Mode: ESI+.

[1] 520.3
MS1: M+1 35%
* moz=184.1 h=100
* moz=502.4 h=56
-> Best ion formula, uncertain: C26H51NO7P+. This scan alone may not settle the call. Observed at 2362 s. Collision energy 35.

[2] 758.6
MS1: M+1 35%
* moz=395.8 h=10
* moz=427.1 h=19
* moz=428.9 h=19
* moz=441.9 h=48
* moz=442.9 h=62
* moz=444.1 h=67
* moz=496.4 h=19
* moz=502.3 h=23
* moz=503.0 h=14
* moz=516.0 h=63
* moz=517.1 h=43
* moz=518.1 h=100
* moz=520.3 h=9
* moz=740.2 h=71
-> Best ion formula, uncertain: C42H81NO8P+. Observed at 2356 s. Collision energy 35.

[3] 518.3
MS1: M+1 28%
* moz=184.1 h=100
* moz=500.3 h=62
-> Ion formula C26H49NO7P+; adduct and structure open. This scan alone may not settle the call. Observed at 2223 s. Collision energy 35.

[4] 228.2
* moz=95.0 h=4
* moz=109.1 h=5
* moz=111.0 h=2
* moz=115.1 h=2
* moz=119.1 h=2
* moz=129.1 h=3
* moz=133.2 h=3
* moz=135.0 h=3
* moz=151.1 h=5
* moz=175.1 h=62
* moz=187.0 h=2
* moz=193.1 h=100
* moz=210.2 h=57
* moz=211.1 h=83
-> Best ion formula, uncertain: C13H26NO2+. Observed at 2100 s. Collision energy 35.

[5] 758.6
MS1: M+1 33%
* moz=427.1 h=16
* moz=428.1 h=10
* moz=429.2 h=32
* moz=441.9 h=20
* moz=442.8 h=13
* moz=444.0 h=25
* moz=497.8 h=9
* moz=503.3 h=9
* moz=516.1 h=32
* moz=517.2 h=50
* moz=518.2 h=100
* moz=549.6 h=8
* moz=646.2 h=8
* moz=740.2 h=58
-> Best ion formula, uncertain: C42H81NO8P+. Observed at 2304 s. Collision energy 35.

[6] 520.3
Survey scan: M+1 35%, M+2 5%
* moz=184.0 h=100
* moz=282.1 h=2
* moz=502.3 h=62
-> Best ion formula, uncertain: C26H51NO7P+. This scan alone may not settle the call. Observed at 2357 s. Collision energy 35.

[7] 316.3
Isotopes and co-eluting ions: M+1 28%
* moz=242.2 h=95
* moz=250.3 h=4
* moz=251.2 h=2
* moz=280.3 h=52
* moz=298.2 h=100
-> Ion formula C18H38NO3+; adduct and structure open. This scan alone may not settle the call. Observed at 2042 s. Collision energy 35.

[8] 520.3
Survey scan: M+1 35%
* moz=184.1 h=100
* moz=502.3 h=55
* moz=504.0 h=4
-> Tentatively the lipid LPC 18:2 (C26H50NO7P, [M+H]+). This scan alone may not settle the call. Observed at 2356 s. Collision energy 35.

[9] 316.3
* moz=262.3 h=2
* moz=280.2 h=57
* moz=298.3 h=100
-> Ion formula C18H38NO3+; adduct and structure open. This scan alone may not settle the call. The spectrum may be mixed. Observed at 2043 s. Collision energy 35.
Ranked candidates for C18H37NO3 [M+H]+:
- Prosopine, CC(O)CCCCCCCCCCC1CCC(O)C(CO)N1: 26%
- other: 74%

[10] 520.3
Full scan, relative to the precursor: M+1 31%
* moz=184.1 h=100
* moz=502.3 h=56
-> Best ion formula, uncertain: C26H51NO7P+. This scan alone may not settle the call. Observed at 2359 s. Collision energy 35.

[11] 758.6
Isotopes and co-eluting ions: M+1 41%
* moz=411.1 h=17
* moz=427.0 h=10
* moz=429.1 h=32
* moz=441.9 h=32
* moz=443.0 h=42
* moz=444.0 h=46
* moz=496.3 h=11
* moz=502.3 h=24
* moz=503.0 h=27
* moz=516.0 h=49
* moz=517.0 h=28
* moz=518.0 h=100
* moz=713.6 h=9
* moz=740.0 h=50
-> Best ion formula, uncertain: C42H81NO8P+. Observed at 2327 s. Collision energy 35.

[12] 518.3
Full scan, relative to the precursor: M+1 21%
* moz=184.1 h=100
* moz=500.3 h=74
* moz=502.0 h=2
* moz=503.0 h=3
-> Best ion formula, uncertain: C26H49NO7P+. This scan alone may not settle the call. Observed at 2228 s. Collision energy 35.

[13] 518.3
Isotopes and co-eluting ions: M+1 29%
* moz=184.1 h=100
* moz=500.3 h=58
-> Best ion formula, uncertain: C26H49NO7P+. This scan alone may not settle the call. Observed at 2226 s. Collision energy 35.

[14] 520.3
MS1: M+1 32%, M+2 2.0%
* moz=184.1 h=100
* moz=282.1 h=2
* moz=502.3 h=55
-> Probably LPC 18:2, C26H50NO7P, as [M+H]+. Observed at 2365 s. Collision energy 35.

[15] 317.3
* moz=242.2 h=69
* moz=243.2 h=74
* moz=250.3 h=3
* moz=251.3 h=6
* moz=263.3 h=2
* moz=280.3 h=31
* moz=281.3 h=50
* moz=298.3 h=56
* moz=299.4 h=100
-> Best ion formula, uncertain: C18H38NO3+. The selected precursor is its M+1 isotope peak. Observed at 2041 s. Collision energy 35.

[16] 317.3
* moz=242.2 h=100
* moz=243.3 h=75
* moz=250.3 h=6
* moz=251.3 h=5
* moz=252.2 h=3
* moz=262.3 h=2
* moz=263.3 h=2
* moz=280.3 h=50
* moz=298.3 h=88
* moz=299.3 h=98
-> Best ion formula, uncertain: C18H38NO3+. The selected precursor is its M+1 isotope peak. Observed at 2042 s. Collision energy 35.

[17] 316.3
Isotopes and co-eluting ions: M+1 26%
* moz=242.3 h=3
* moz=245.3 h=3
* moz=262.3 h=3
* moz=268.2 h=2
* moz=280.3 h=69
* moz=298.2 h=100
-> Best ion formula, uncertain: C18H38NO3+. This scan alone may not settle the call. Observed at 2069 s. Collision energy 35.

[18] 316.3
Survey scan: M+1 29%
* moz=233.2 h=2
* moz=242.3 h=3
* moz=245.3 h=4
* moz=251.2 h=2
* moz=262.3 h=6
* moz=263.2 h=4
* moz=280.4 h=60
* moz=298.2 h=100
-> Best ion formula, uncertain: C18H38NO3+. This scan alone may not settle the call. Observed at 2063 s. Collision energy 35.

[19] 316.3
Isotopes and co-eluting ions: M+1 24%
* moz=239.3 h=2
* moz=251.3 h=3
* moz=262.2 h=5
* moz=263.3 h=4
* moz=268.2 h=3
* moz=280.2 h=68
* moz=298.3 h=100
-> Best ion formula, uncertain: C18H38NO3+. This scan alone may not settle the call. Observed at 2068 s. Collision energy 35.

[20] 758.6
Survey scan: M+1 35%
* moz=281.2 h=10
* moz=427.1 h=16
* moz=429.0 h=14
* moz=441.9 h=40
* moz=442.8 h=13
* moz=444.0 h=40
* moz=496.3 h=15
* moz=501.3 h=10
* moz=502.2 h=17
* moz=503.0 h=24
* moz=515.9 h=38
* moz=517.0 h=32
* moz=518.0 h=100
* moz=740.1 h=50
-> Best ion formula, uncertain: C42H81NO8P+. Observed at 2306 s. Collision energy 35.

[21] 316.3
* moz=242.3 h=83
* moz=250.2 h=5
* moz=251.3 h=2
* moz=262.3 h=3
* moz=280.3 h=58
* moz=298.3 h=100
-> Best ion formula, uncertain: C18H38NO3+. The spectrum may be mixed. Observed at 2045 s. Collision energy 35.

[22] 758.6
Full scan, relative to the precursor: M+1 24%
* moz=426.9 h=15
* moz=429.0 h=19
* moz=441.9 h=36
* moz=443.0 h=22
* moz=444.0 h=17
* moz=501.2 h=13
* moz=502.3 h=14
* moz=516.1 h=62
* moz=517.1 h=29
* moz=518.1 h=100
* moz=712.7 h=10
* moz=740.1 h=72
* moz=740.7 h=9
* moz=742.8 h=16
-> Best ion formula, uncertain: C42H81NO8P+. Observed at 2288 s. Collision energy 35.

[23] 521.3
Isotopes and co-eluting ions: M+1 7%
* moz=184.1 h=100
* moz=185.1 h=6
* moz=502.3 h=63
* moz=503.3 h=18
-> Best ion formula, uncertain: C26H51NO7P+. The selected precursor is its M+1 isotope peak. Observed at 2364 s. Collision energy 35.

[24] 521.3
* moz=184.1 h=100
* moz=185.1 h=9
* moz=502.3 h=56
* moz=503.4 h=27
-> Tentatively the lipid LPC 18:2 (C26H50NO7P, [M+H]+). The selected precursor is its M+1 isotope peak. Observed at 2359 s. Collision energy 35.

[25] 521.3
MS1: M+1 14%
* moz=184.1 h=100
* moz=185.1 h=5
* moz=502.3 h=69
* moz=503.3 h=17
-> Best ion formula, uncertain: C26H51NO7P+. The selected precursor is its M+1 isotope peak. Observed at 2358 s. Collision energy 35.

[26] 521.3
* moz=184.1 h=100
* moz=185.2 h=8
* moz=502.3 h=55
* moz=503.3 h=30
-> Best ion formula, uncertain: C26H51NO7P+. The selected precursor is its M+1 isotope peak. Observed at 2362 s. Collision energy 35.

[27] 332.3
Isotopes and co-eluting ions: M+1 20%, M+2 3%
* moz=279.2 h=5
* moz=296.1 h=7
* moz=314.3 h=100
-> Best ion formula, uncertain: C18H38NO4+. Observed at 2046 s. Collision energy 35.

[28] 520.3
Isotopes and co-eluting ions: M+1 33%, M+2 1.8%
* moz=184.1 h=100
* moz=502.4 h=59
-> Best ion formula, uncertain: C26H51NO7P+. Observed at 2364 s. Collision energy 35.

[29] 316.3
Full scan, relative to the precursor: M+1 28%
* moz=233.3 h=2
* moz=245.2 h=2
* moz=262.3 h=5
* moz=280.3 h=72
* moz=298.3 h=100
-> Best ion formula, uncertain: C18H38NO3+. This scan alone may not settle the call. Observed at 2065 s. Collision energy 35.

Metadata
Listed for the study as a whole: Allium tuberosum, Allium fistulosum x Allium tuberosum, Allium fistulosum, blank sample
MS platform: LTQ-FT (Thermo Fisher Scientific)
Run details: cultivar: Nakamidori; organism: Allium fistulosum x Allium tuberosum; tissue: leaf
Project: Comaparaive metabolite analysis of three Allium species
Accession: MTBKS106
